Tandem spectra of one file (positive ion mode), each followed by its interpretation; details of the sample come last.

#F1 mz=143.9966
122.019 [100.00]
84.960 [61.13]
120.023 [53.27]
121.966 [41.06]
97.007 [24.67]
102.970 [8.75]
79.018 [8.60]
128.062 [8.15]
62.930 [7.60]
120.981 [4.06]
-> Reads as inorganic or metal-containing ion. A better scan would help confirm this. Eluted at 244 s.

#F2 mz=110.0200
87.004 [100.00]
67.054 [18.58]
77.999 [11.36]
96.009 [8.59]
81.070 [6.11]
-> No annotation. Eluted at 278 s.

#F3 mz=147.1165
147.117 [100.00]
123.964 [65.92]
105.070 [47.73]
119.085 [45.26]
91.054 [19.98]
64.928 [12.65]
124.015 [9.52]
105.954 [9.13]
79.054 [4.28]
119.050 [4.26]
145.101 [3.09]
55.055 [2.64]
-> Tentative composition C11H15+. Eluted at 275 s.
Peak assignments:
- 55.055 C4H7+ loss of C7H8
- 79.054 C6H7+ loss of C5H8
- 91.054 C7H7+ loss of C4H8
- 105.070 C8H9+ loss of C3H6
- 119.085 C9H11+ loss of C2H4
- 147.117 precursor

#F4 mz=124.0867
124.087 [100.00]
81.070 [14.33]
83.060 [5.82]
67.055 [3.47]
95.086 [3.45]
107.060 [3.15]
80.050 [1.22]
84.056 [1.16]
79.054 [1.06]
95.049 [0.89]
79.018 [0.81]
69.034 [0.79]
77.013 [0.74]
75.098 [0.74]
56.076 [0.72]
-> Composition C6H10N3+; not identified further. Eluted at 270 s.

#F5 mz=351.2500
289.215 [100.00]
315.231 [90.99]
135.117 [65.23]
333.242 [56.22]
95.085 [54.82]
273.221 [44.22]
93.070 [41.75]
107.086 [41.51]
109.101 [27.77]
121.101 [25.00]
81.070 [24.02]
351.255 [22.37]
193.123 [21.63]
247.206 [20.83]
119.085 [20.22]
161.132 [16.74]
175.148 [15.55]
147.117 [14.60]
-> Tentative composition C21H35O4+. Eluted at 255 s.
Peak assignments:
- 81.070 C6H9+
- 93.070 C7H9+
- 95.085 C7H11+
- 107.086 C8H11+
- 109.101 C8H13+
- 119.085 C9H11+
- 121.101 C9H13+
- 135.117 C10H15+
- 147.117 C11H15+
- 161.132 C12H17+
- 175.148 C13H19+
- 193.123 C12H17O2+
- 247.206 C17H27O+
- 273.221 C19H29O+ loss of C2H6O3
- 289.215 C19H29O2+ loss of C2H6O2
- 315.231 C21H31O2+ loss of 2 H2O
- 333.242 C21H33O3+ loss of H2O
- 351.255 precursor

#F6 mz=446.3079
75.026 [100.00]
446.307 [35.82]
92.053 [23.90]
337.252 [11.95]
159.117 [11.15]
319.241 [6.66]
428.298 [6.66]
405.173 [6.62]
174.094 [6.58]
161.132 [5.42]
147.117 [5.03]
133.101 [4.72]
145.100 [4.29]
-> Tentative composition C27H44NO2S+. Eluted at 287 s.
Structure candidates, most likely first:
- CSCCNC(=O)CCC(C)C1CCC2C3C(O)C(O)C4CC(O)CCC4(C)C3CCC12C as [M+H-2H2O]+: 0.17
- CSCCNC(=O)CCC(C)C1CCC2C3C(O)CC4CC(=O)CCC4(C)C3CCC12C as [M+H-H2O]+ (in silico): 0.06
- not listed: 0.77
Peak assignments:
- 75.026 C3H7S+
- 92.053 C3H10NS+
- 133.101 C10H13+
- 145.100 C11H13+
- 147.117 C11H15+
- 159.117 C12H15+
- 161.132 C12H17+
- 174.094 C8H16NOS+
- 319.241 C24H31+
- 337.252 C24H33O+
- 428.298 C27H42NOS+ loss of H2O
- 446.307 precursor

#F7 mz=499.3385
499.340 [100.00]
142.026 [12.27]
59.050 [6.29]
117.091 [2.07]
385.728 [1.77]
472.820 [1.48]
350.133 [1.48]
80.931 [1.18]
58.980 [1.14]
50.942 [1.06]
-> By mass alone: 117.091 C6H13O2+, 59.050 C3H7O+. Candidate ion formulas, none certain: C24H52O8P+ 0.23. Eluted at 277 s.

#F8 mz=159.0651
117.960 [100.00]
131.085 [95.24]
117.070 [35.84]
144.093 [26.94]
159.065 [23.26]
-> Tentative composition C7H11O4+. A better scan would help confirm this. Eluted at 252 s.

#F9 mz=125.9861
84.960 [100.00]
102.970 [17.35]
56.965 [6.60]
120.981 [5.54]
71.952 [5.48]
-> Likely calcium adduct ion: CaC3H4NO2+. Eluted at 242 s.

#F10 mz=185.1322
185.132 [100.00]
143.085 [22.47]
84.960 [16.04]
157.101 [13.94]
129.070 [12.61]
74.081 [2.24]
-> Tentative composition C14H17+. Eluted at 271 s.
Peak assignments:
- 129.070 C10H9+ loss of C4H8
- 143.085 C11H11+ loss of C3H6
- 157.101 C12H13+ loss of C2H4
- 185.132 precursor

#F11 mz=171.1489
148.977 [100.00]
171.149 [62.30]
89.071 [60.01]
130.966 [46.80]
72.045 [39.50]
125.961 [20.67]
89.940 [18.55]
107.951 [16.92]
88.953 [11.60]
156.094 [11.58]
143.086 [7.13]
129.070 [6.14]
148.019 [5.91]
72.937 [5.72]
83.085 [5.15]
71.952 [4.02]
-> Tentative composition C9H19N2O+. Some main peaks are unassigned, so the spectrum may be mixed. Eluted at 244 s.

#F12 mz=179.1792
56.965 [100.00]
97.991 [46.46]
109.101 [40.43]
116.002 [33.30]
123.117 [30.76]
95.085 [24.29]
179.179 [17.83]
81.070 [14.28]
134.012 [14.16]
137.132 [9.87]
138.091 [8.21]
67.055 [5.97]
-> Composition C13H23+; not identified further. Some main peaks are unassigned, so the spectrum may be mixed. Eluted at 248 s.

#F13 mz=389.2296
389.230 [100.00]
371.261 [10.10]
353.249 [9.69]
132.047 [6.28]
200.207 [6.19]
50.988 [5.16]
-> Tentative composition C21H34NaO5+. Eluted at 243 s.

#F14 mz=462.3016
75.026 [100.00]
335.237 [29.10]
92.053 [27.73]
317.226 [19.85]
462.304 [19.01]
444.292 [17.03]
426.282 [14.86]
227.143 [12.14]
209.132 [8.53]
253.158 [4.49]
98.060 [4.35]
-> Tentatively CSCCNC(=O)CCC(C)C1CCC2C3C(=O)CC4CC(O)CCC4(C)C3CC(O)C12C (C27H45NO4S, [M+H-H2O]+). Eluted at 288 s.
Structure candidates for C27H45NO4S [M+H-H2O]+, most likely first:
- CSCCNC(=O)CCC(C)C1CCC2C3C(=O)CC4CC(O)CCC4(C)C3CC(O)C12C: 0.58
- not listed: 0.42
Peak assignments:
- 75.026 C3H7S+
- 92.053 C3H10NS+
- 98.060 C5H8NO+
- 209.132 C16H17+
- 227.143 C16H19O+
- 253.158 C18H21O+
- 317.226 C24H29+
- 335.237 C24H31O+
- 426.282 C27H40NOS+ loss of 2 H2O
- 444.292 C27H42NO2S+ loss of H2O
- 462.304 precursor

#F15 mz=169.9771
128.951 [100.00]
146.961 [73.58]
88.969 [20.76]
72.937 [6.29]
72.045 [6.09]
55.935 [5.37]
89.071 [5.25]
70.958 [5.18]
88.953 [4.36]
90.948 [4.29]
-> Reads as inorganic or metal-containing ion. Eluted at 253 s.

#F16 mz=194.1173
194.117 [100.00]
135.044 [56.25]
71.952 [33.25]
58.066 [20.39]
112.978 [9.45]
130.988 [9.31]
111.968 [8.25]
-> Likely formula C11H16NO2 ([M]+, ion C11H16NO2+). Eluted at 248 s.
Structure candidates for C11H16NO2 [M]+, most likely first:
- (4-carboxyphenyl)methyl-trimethylazanium, C[N+](C)(C)Cc1ccc(C(=O)O)cc1: 0.48
- (3-carboxyphenyl)methyl-trimethylazanium, C[N+](C)(C)Cc1cccc(C(=O)O)c1: 0.03
- not listed: 0.49
Peak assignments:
- 58.066 C3H8N+
- 135.044 C8H7O2+ loss of C3H9N
- 194.117 precursor

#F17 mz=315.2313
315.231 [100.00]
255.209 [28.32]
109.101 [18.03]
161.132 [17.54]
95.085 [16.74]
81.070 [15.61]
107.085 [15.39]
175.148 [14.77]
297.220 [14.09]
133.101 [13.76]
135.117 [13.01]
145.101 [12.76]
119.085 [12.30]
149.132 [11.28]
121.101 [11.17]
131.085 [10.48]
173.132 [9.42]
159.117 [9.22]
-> Composition C21H31O2+; not identified further. Eluted at 255 s.
Peak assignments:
- 81.070 C6H9+
- 95.085 C7H11+
- 107.085 C8H11+
- 109.101 C8H13+
- 119.085 C9H11+
- 121.101 C9H13+
- 131.085 C10H11+
- 133.101 C10H13+
- 135.117 C10H15+
- 145.101 C11H13+
- 149.132 C11H17+
- 159.117 C12H15+
- 161.132 C12H17+
- 173.132 C13H17+
- 175.148 C13H19+
- 315.231 precursor

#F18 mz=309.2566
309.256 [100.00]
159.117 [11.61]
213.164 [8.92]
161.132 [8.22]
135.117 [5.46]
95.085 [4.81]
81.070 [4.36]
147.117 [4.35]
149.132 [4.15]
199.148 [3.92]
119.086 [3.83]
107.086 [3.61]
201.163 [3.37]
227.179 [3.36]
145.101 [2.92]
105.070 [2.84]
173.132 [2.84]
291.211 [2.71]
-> Tentative composition C23H33+. This ion alone may not settle the call. Eluted at 271 s.
Peak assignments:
- 81.070 C6H9+
- 95.085 C7H11+
- 105.070 C8H9+
- 107.086 C8H11+
- 119.086 C9H11+
- 135.117 C10H15+
- 145.101 C11H13+
- 147.117 C11H15+
- 149.132 C11H17+
- 159.117 C12H15+
- 161.132 C12H17+
- 173.132 C13H17+
- 199.148 C15H19+
- 201.163 C15H21+
- 213.164 C16H21+ loss of C7H12
- 227.179 C17H23+ loss of C6H10
- 309.256 precursor

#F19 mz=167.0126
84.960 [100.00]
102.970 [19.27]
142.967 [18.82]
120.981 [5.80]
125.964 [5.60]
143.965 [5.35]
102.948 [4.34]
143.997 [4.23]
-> Reads as inorganic or metal-containing ion. Eluted at 286 s.

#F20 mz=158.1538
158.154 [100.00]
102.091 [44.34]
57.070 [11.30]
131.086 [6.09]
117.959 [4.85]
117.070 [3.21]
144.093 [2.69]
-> Likely formula C9H19NO ([M+H]+, ion C9H20NO+). A better scan would help confirm this. Eluted at 275 s.
Peak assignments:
- 57.070 C4H9+
- 102.091 C5H12NO+ loss of C4H8
- 158.154 precursor

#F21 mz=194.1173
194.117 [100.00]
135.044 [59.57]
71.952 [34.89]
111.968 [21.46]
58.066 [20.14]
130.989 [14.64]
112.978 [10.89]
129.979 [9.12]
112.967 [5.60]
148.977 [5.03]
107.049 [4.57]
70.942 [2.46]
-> Likely formula C11H16NO2 ([M]+, ion C11H16NO2+). Eluted at 279 s.

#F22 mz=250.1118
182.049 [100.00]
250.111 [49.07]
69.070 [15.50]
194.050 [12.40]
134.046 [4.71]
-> Likely N-(3-methylbut-2-enyl)-2-methylsulfanyl-7H-purin-6-amine, CSc1nc(NCC=C(C)C)c2[nH]cnc2n1 (C11H15N5S, [M+H]+). Likely class: Imidazopyrimidines. Eluted at 252 s.
Structure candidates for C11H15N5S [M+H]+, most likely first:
- N-(3-methylbut-2-enyl)-2-methylsulfanyl-7H-purin-6-amine, CSc1nc(NCC=C(C)C)c2[nH]cnc2n1: 0.73
- not listed: 0.27
Peak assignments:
- 69.070 C5H9+ (*CC=C(C)C)
- 134.046 C5H4N5+
- 182.049 C6H8N5S+ (*Nc1nc(SC)nc2nc[nH]c12)
- 194.050 C7H8N5S+ (*CNc1nc(SC)nc2nc[nH]c12)
- 250.111 precursor

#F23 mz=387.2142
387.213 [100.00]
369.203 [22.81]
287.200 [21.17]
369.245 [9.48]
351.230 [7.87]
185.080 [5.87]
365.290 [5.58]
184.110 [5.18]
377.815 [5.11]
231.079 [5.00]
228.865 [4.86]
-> Tentative composition C21H32NaO5+. Eluted at 265 s.
Structure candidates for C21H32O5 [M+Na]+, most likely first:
- Tetrahydrocortisone, CC12CCC(O)CC1CCC1C2C(=O)CC2(C)C1CCC2(O)C(=O)CO: 0.20
- not listed: 0.80
Peak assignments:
- 185.080 C9H13O4+
- 287.200 C19H27O2+
- 369.203 C21H30NaO4+ loss of H2O
- 387.213 precursor

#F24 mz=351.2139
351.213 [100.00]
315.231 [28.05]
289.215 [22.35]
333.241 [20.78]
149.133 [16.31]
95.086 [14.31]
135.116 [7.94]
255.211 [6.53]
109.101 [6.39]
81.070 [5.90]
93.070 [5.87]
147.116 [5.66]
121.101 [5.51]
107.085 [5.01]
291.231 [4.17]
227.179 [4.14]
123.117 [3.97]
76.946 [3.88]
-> Tentative composition C18H32NaO5+. The call may need more than this one scan. Eluted at 255 s.

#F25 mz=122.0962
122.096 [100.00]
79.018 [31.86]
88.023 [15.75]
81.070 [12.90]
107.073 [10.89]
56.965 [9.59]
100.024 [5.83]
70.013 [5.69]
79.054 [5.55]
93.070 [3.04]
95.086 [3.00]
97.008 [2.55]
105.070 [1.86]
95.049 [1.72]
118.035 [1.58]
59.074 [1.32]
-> Composition C8H12N+; not identified further. Eluted at 245 s.

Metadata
Source: Rattus
MS platform: Q Exactive
Preparation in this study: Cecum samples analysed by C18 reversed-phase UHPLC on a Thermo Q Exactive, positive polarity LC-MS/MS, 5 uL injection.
Material: cecum
Method: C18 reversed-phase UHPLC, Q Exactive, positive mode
Dataset: SEED - Rat Cecum
Accession: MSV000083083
